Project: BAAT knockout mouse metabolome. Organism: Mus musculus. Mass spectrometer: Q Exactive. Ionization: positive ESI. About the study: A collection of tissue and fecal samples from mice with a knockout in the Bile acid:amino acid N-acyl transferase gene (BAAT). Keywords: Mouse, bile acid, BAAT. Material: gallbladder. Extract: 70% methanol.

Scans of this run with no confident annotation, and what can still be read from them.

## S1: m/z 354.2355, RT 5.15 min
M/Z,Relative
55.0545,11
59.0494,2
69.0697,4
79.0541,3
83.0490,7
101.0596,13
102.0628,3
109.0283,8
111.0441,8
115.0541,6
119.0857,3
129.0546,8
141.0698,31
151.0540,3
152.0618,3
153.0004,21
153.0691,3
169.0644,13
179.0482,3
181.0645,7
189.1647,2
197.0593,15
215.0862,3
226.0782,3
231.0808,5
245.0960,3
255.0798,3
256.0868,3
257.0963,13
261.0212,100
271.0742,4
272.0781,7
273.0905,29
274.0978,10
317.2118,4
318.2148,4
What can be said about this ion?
Composition C20H33O5+; not identified further. The selected precursor is its M+1 isotope peak.

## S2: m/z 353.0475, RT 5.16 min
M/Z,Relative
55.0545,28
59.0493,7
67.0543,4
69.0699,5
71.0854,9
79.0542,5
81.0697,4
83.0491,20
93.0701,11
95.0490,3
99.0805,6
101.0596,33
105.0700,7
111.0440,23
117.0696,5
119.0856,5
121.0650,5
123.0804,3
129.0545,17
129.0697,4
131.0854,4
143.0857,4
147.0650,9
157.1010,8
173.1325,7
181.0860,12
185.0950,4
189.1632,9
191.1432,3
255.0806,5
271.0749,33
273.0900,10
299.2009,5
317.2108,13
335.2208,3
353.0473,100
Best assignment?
Neutral losses: SO3 to 273.0900. Formula candidates: C19H13O5S+ 0.75. Under C19H13O5S+: fragment formulas: 273.0900 C19H13O2+, 271.0749 C19H11O2+, 255.0806 C19H11O+.

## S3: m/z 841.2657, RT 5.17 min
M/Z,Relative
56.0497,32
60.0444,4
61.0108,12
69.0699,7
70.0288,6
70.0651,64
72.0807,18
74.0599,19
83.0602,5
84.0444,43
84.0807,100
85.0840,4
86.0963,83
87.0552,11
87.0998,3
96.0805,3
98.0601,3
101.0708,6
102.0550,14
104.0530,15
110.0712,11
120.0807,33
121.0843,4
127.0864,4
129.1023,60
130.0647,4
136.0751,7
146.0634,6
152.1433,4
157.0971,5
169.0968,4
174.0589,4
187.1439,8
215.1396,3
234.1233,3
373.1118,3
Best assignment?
Fragments with one fitting formula: 129.1023 C6H13N2O+, 120.0807 C8H10N+, 110.0712 C5H8N3+, 102.0550 C4H8NO2+, 101.0708 C4H9N2O+, 87.0552 C3H7N2O+, 86.0963 C5H12N+, 84.0807 C5H10N+, 84.0444 C4H6NO+, 83.0602 C4H7N2+, 74.0599 C3H8NO+, 72.0807 C4H10N+, 70.0651 C4H8N+, 70.0288 C3H4NO+, 69.0699 C5H9+, 56.0497 C3H6N+.

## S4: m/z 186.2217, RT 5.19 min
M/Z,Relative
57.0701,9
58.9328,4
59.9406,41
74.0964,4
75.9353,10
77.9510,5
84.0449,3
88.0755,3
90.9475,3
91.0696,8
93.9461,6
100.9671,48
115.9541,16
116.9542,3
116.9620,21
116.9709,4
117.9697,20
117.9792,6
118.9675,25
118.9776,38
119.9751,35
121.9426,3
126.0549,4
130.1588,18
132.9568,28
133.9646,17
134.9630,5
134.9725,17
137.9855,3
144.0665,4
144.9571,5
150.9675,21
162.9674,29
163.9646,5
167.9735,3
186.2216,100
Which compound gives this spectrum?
Composition C12H28N+; not identified further. Some main peaks are unassigned, so the spectrum may be mixed.

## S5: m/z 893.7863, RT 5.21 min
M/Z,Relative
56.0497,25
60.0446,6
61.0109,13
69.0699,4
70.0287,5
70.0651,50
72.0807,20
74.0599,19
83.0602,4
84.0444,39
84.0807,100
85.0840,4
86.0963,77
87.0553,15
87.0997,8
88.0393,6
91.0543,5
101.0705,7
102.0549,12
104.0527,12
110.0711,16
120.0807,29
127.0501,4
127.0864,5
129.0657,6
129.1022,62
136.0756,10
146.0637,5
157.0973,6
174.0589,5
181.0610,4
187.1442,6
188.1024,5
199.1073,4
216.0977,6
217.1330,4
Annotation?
Fragments with one fitting formula: 157.0973 C7H13N2O2+, 136.0756 C8H10NO+, 129.1022 C6H13N2O+, 129.0657 C5H9N2O2+, 120.0807 C8H10N+, 110.0711 C5H8N3+, 102.0549 C4H8NO2+, 101.0705 C4H9N2O+, 88.0393 C3H6NO2+, 87.0553 C3H7N2O+, 86.0963 C5H12N+, 84.0807 C5H10N+, 84.0444 C4H6NO+, 74.0599 C3H8NO+, 72.0807 C4H10N+, 70.0651 C4H8N+, 60.0446 C2H6NO+, 56.0497 C3H6N+.

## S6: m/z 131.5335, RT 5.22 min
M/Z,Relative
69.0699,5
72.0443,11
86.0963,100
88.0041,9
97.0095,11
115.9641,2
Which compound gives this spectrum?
Unassigned.

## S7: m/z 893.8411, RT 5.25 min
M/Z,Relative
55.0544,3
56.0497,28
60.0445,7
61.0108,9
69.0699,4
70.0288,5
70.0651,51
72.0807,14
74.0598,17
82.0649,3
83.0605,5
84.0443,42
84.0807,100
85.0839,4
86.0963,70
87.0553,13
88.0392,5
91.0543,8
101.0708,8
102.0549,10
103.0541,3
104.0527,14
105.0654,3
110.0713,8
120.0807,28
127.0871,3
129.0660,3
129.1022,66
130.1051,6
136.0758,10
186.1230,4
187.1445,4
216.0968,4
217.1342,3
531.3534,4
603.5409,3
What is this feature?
Fragments with one fitting formula: 136.0758 C8H10NO+, 129.1022 C6H13N2O+, 120.0807 C8H10N+, 110.0713 C5H8N3+, 102.0549 C4H8NO2+, 101.0708 C4H9N2O+, 91.0543 C7H7+, 87.0553 C3H7N2O+, 86.0963 C5H12N+, 84.0807 C5H10N+, 84.0443 C4H6NO+, 74.0598 C3H8NO+, 72.0807 C4H10N+, 70.0651 C4H8N+, 70.0288 C3H4NO+, 60.0445 C2H6NO+, 56.0497 C3H6N+.

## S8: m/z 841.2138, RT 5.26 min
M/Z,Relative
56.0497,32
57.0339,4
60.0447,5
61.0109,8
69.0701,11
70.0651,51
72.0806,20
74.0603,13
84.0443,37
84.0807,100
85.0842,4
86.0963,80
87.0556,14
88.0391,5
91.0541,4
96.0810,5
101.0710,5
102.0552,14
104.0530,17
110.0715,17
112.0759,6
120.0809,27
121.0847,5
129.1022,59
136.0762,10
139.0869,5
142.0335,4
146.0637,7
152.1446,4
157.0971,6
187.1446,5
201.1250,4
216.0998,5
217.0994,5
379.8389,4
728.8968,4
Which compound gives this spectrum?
Fragments with one fitting formula: 157.0971 C7H13N2O2+, 129.1022 C6H13N2O+, 120.0809 C8H10N+, 112.0759 C6H10NO+, 110.0715 C5H8N3+, 102.0552 C4H8NO2+, 101.0710 C4H9N2O+, 88.0391 C3H6NO2+, 87.0556 C3H7N2O+, 86.0963 C5H12N+, 84.0807 C5H10N+, 84.0443 C4H6NO+, 74.0603 C3H8NO+, 72.0806 C4H10N+, 70.0651 C4H8N+, 69.0701 C5H9+, 60.0447 C2H6NO+, 56.0497 C3H6N+.

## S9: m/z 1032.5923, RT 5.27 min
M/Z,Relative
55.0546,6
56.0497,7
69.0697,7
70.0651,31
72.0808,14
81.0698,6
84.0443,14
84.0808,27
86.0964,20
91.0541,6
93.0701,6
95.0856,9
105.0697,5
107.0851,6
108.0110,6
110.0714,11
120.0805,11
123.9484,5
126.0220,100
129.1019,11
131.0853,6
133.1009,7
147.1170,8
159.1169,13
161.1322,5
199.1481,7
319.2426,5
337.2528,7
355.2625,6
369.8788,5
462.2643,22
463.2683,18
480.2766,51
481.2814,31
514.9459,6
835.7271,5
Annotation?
Composition C52H91N2O14S2+; not identified further. The selected precursor is its M+1 isotope peak.

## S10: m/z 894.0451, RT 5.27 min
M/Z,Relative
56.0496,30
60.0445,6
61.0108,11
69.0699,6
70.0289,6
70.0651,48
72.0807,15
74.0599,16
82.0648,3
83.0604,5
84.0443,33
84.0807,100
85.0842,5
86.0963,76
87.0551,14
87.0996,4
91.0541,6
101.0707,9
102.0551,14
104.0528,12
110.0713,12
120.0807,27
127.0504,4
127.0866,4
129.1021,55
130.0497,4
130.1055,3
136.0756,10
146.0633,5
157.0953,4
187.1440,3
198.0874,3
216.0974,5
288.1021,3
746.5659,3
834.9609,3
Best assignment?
Fragments with one fitting formula: 136.0756 C8H10NO+, 129.1021 C6H13N2O+, 120.0807 C8H10N+, 110.0713 C5H8N3+, 102.0551 C4H8NO2+, 101.0707 C4H9N2O+, 91.0541 C7H7+, 87.0551 C3H7N2O+, 86.0963 C5H12N+, 84.0807 C5H10N+, 84.0443 C4H6NO+, 83.0604 C4H7N2+, 74.0599 C3H8NO+, 72.0807 C4H10N+, 70.0651 C4H8N+, 70.0289 C3H4NO+, 69.0699 C5H9+, 60.0445 C2H6NO+, 56.0496 C3H6N+.

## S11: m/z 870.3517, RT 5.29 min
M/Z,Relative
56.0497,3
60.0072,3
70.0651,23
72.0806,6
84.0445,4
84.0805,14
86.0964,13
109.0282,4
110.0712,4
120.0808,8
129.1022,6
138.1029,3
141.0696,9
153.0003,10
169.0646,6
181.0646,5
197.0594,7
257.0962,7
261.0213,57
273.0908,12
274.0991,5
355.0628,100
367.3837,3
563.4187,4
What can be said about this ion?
Fragments with one fitting formula: 141.0696 C11H9+, 129.1022 C6H13N2O+, 120.0808 C8H10N+, 86.0964 C5H12N+, 84.0805 C5H10N+, 72.0806 C4H10N+, 70.0651 C4H8N+.

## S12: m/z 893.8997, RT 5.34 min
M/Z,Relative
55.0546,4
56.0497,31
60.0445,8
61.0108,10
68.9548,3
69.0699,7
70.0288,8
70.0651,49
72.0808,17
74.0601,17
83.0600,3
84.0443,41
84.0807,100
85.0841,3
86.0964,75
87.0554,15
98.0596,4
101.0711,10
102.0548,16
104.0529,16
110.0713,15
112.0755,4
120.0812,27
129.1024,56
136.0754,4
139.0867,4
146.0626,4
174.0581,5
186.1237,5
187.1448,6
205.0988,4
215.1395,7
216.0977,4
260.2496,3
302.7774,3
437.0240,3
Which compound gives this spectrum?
Fragments with one fitting formula: 129.1024 C6H13N2O+, 120.0812 C8H10N+, 110.0713 C5H8N3+, 102.0548 C4H8NO2+, 101.0711 C4H9N2O+, 87.0554 C3H7N2O+, 86.0964 C5H12N+, 84.0807 C5H10N+, 84.0443 C4H6NO+, 74.0601 C3H8NO+, 72.0808 C4H10N+, 70.0651 C4H8N+, 70.0288 C3H4NO+, 69.0699 C5H9+, 60.0445 C2H6NO+, 56.0497 C3H6N+.

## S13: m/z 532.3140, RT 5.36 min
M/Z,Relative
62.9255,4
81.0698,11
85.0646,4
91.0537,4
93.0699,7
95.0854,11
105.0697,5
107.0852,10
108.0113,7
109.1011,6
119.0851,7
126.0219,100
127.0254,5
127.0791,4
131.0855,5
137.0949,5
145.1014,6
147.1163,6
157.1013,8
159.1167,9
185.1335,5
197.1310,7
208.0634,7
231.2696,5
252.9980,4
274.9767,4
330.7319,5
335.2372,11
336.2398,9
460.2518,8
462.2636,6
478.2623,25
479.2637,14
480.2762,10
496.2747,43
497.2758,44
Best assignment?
Ion formula probably C26H47N2O7S+. The selected precursor is its M+1 isotope peak.

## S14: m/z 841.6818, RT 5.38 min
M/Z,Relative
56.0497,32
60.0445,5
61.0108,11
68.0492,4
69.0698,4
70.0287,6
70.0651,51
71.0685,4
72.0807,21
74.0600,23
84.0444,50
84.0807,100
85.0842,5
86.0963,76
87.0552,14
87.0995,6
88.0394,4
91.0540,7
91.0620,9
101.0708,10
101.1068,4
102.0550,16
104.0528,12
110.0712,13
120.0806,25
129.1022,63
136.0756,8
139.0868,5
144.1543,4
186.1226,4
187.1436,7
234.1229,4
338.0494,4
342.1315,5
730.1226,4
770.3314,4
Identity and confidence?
Fragments with one fitting formula: 139.0868 C7H11N2O+, 136.0756 C8H10NO+, 129.1022 C6H13N2O+, 120.0806 C8H10N+, 110.0712 C5H8N3+, 102.0550 C4H8NO2+, 101.0708 C4H9N2O+, 91.0540 C7H7+, 87.0552 C3H7N2O+, 86.0963 C5H12N+, 84.0807 C5H10N+, 84.0444 C4H6NO+, 74.0600 C3H8NO+, 72.0807 C4H10N+, 70.0651 C4H8N+, 70.0287 C3H4NO+, 60.0445 C2H6NO+, 56.0497 C3H6N+.

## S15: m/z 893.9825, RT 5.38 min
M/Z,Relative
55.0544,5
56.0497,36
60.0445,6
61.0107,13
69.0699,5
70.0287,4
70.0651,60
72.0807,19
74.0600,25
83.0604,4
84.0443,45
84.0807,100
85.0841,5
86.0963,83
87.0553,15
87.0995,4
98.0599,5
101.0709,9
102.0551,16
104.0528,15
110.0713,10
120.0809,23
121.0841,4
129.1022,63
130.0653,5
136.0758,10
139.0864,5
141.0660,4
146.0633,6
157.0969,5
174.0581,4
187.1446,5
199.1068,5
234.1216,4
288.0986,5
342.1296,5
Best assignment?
Fragments with one fitting formula: 136.0758 C8H10NO+, 129.1022 C6H13N2O+, 120.0809 C8H10N+, 110.0713 C5H8N3+, 102.0551 C4H8NO2+, 101.0709 C4H9N2O+, 98.0599 C5H8NO+, 87.0553 C3H7N2O+, 86.0963 C5H12N+, 84.0807 C5H10N+, 84.0443 C4H6NO+, 74.0600 C3H8NO+, 72.0807 C4H10N+, 70.0651 C4H8N+, 69.0699 C5H9+, 60.0445 C2H6NO+, 56.0497 C3H6N+.

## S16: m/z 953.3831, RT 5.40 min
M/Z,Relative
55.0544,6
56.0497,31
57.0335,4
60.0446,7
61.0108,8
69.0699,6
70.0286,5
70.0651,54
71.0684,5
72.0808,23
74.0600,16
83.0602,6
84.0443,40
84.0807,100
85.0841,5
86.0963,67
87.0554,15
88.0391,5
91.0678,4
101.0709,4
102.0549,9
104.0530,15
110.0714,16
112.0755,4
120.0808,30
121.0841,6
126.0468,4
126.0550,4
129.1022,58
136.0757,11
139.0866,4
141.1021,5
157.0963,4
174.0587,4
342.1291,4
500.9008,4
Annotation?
Fragments with one fitting formula: 141.1021 C7H13N2O+, 136.0757 C8H10NO+, 129.1022 C6H13N2O+, 120.0808 C8H10N+, 110.0714 C5H8N3+, 102.0549 C4H8NO2+, 87.0554 C3H7N2O+, 86.0963 C5H12N+, 84.0807 C5H10N+, 84.0443 C4H6NO+, 83.0602 C4H7N2+, 74.0600 C3H8NO+, 72.0808 C4H10N+, 70.0651 C4H8N+, 69.0699 C5H9+, 60.0446 C2H6NO+, 56.0497 C3H6N+, 55.0544 C4H7+.
